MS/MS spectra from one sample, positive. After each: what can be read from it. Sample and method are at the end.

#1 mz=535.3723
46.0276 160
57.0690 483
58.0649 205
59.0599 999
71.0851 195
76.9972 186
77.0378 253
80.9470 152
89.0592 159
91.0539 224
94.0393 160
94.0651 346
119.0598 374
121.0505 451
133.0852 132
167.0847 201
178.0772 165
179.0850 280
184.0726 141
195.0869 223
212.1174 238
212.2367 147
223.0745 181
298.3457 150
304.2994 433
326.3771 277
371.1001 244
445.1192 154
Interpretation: Low-mass fragments fit 94.0651 C6H8N+, 91.0539 C7H7+, 58.0649 C3H8N+. Possible markers: 91.0539 (benzyl or tropylium). Observed at 20.0 min.

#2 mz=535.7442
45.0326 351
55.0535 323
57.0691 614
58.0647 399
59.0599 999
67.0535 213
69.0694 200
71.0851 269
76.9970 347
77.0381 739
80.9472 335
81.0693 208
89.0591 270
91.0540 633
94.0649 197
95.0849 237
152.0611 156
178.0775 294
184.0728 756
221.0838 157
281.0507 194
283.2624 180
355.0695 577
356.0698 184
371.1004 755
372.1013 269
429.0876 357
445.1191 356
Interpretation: Low-mass fragments fit 94.0649 C6H8N+, 91.0540 C7H7+, 71.0851 C5H11+. Possible markers: 91.0540 (benzyl or tropylium). Observed at 20.0 min.

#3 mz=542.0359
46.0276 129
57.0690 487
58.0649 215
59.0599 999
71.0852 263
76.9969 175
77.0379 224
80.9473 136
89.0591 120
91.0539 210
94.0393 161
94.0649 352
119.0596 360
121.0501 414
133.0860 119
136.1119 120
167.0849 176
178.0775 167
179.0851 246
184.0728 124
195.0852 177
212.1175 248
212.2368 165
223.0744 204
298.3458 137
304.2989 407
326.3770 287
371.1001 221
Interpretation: Low-mass fragments fit 136.1119 C9H14N+, 94.0649 C6H8N+, 91.0539 C7H7+, 71.0852 C5H11+, 58.0649 C3H8N+. Possible markers: 91.0539 (benzyl or tropylium). Observed at 20.1 min.

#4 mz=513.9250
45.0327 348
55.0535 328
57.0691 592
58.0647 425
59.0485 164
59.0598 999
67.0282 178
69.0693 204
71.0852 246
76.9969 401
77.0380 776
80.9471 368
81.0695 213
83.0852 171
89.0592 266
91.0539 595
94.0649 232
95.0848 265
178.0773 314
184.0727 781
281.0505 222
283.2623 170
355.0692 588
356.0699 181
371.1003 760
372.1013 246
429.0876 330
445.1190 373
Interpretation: Low-mass fragments fit 94.0649 C6H8N+, 91.0539 C7H7+, 83.0852 C6H11+, 81.0695 C6H9+, 71.0852 C5H11+, 58.0647 C3H8N+. Possible markers: 91.0539 (benzyl or tropylium). Observed at 20.1 min.

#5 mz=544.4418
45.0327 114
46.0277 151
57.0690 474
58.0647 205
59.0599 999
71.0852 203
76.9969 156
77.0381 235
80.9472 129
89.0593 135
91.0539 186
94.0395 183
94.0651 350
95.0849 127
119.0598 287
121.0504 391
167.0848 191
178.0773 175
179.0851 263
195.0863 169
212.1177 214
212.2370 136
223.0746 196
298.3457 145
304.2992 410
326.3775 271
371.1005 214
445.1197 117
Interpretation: Low-mass fragments fit 94.0651 C6H8N+, 91.0539 C7H7+, 71.0852 C5H11+, 58.0647 C3H8N+. Possible markers: 91.0539 (benzyl or tropylium). Observed at 20.1 min.

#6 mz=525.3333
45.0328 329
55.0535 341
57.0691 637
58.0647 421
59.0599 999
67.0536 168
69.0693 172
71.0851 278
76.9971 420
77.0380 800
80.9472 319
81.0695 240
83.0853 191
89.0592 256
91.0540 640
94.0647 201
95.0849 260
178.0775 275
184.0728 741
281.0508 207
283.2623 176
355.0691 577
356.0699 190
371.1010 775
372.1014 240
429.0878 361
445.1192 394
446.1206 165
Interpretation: Low-mass fragments fit 94.0647 C6H8N+, 91.0540 C7H7+, 83.0853 C6H11+, 81.0695 C6H9+, 58.0647 C3H8N+. Possible markers: 91.0540 (benzyl or tropylium). Observed at 20.1 min.

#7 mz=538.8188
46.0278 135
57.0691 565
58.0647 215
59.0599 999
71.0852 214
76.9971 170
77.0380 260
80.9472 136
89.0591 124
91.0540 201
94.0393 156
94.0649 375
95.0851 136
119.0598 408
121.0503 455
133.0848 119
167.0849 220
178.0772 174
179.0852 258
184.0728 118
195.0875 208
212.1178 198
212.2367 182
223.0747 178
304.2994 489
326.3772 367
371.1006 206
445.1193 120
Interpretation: Low-mass fragments fit 94.0649 C6H8N+, 91.0540 C7H7+, 71.0852 C5H11+, 58.0647 C3H8N+. Possible markers: 91.0540 (benzyl or tropylium). Observed at 20.1 min.

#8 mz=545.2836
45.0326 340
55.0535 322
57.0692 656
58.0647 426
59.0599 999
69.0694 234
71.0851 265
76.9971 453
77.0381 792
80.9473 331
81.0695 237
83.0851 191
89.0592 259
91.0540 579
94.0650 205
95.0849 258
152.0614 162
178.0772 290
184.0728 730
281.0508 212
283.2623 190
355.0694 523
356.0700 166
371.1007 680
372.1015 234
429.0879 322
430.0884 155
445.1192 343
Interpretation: Low-mass fragments fit 94.0650 C6H8N+, 91.0540 C7H7+, 81.0695 C6H9+, 59.0599 C2H7N2+. Possible markers: 91.0540 (benzyl or tropylium). Observed at 20.1 min.

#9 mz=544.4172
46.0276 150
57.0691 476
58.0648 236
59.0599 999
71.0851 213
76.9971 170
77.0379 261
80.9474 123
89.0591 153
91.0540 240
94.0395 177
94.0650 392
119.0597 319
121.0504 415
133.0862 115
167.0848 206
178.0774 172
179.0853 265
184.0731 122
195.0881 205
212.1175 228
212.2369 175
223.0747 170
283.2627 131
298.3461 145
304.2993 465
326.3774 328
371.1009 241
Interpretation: Low-mass fragments fit 94.0650 C6H8N+, 91.0540 C7H7+, 58.0648 C3H8N+. Possible markers: 91.0540 (benzyl or tropylium). Observed at 20.1 min.

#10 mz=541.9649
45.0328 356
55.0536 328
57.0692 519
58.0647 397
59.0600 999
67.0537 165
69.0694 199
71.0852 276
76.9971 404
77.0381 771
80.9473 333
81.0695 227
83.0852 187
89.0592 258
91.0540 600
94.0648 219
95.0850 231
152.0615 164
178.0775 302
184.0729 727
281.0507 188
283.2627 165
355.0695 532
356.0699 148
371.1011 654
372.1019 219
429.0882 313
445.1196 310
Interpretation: Low-mass fragments fit 94.0648 C6H8N+, 91.0540 C7H7+, 83.0852 C6H11+, 81.0695 C6H9+, 71.0852 C5H11+, 59.0600 C2H7N2+. Possible markers: 91.0540 (benzyl or tropylium). Observed at 20.1 min.

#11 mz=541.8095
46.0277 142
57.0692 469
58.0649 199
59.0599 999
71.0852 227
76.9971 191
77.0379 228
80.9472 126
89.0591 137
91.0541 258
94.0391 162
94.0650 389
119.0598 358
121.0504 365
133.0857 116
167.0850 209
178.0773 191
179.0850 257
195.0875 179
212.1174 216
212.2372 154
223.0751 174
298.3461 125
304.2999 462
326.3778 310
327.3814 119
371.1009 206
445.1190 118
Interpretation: Low-mass fragments fit 94.0650 C6H8N+, 91.0541 C7H7+, 71.0852 C5H11+, 58.0649 C3H8N+. Possible markers: 91.0541 (benzyl or tropylium). Observed at 20.1 min.

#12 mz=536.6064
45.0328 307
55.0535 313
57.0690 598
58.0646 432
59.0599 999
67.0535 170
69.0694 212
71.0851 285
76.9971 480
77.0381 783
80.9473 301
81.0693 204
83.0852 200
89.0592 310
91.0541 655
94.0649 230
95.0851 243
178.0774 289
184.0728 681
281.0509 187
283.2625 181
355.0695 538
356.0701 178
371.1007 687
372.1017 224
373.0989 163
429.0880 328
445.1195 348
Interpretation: Low-mass fragments fit 94.0649 C6H8N+, 91.0541 C7H7+, 83.0852 C6H11+, 71.0851 C5H11+. Possible markers: 91.0541 (benzyl or tropylium). Observed at 20.1 min.

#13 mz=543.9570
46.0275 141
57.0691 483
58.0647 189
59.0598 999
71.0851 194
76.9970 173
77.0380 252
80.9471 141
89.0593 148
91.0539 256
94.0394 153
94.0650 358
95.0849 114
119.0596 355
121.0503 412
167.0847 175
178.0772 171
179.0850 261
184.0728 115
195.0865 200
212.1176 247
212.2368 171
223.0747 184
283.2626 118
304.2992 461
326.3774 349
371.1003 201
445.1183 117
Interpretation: Low-mass fragments fit 94.0650 C6H8N+, 91.0539 C7H7+, 89.0593 C4H9O2+, 71.0851 C5H11+, 58.0647 C3H8N+. Possible markers: 91.0539 (benzyl or tropylium). Observed at 20.1 min.

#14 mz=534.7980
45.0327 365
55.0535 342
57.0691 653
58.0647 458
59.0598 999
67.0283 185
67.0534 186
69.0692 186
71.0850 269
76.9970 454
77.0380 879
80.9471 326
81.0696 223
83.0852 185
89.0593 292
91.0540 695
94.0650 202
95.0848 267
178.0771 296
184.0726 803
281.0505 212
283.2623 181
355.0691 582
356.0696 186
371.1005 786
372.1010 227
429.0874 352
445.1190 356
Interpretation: Low-mass fragments fit 94.0650 C6H8N+, 91.0540 C7H7+, 83.0852 C6H11+, 81.0696 C6H9+, 58.0647 C3H8N+. Possible markers: 91.0540 (benzyl or tropylium). Observed at 20.1 min.

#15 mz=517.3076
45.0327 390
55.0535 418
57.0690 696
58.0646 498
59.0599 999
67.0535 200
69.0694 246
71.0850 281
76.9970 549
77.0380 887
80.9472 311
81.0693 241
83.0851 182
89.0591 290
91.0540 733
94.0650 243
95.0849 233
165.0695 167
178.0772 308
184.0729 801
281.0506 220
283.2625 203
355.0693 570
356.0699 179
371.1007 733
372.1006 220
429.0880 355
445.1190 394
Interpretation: Low-mass fragments fit 94.0650 C6H8N+, 91.0540 C7H7+, 83.0851 C6H11+. Possible markers: 91.0540 (benzyl or tropylium). Observed at 20.1 min.

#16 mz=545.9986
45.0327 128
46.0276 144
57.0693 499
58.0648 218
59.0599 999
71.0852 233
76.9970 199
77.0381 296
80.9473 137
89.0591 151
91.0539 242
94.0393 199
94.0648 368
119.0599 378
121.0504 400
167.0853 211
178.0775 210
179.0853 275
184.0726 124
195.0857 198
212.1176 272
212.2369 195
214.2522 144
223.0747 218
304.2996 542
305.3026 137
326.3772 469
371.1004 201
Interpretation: Low-mass fragments fit 94.0648 C6H8N+, 91.0539 C7H7+, 71.0852 C5H11+, 58.0648 C3H8N+. Possible markers: 91.0539 (benzyl or tropylium). Observed at 20.1 min.

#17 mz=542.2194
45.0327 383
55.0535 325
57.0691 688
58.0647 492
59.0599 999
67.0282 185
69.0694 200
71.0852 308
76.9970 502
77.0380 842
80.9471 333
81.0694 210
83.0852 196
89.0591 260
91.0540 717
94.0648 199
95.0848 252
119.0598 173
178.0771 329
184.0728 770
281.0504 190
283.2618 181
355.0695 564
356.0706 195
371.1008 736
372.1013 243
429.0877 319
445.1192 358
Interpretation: Low-mass fragments fit 94.0648 C6H8N+, 91.0540 C7H7+, 83.0852 C6H11+, 71.0852 C5H11+. Possible markers: 91.0540 (benzyl or tropylium). Observed at 20.1 min.

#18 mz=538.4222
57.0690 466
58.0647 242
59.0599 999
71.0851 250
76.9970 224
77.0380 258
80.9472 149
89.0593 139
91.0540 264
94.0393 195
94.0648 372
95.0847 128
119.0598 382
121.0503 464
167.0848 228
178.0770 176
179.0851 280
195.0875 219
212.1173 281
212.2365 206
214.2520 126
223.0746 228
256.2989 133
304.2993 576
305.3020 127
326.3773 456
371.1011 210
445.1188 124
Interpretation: Low-mass fragments fit 94.0648 C6H8N+, 91.0540 C7H7+, 71.0851 C5H11+, 58.0647 C3H8N+. Possible markers: 91.0540 (benzyl or tropylium). Observed at 20.2 min.

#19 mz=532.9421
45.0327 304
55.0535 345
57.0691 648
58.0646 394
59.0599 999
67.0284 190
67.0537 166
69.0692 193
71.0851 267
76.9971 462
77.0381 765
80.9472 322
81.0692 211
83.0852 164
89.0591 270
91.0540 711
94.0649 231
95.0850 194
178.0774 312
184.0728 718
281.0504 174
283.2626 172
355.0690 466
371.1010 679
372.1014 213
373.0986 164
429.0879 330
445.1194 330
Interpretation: Low-mass fragments fit 94.0649 C6H8N+, 91.0540 C7H7+, 83.0852 C6H11+. Possible markers: 91.0540 (benzyl or tropylium). Observed at 20.2 min.

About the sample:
Organism listed for the study: Water
Method: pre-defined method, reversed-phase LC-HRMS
Material: river water passive sampler extract
Keywords: Network
